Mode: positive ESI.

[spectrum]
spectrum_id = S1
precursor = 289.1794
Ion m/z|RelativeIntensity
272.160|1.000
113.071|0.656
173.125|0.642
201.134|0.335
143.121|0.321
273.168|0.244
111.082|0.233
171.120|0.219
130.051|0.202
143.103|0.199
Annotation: Losses from the precursor: C6H10O4 to 143.121. Fragments with one fitting formula: 111.082 C7H11O+. Elutes at 0.8 min.

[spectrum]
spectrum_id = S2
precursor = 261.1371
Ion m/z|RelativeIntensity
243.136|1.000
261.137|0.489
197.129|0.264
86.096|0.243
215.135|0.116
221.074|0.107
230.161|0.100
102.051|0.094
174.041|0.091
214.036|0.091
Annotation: Fragments with one fitting formula: 86.096 C5H12N+. Often a marker: 86.096 (leucine or isoleucine immonium); isomers are possible. Elutes at 1.0 min.

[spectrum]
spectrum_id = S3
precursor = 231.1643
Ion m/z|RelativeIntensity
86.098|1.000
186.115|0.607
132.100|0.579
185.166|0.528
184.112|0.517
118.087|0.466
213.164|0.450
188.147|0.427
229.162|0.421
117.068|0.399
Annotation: No annotation. Elutes at 1.1 min.

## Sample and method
Species: Homo sapiens
MS platform: maXis
Preparation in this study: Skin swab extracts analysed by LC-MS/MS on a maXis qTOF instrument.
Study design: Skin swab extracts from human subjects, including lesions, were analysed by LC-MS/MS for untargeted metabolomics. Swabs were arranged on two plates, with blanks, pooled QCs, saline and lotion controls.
This injection: material: skin swab extract
Project: skin swabs
Keywords: skin swabs, lesions
MassIVE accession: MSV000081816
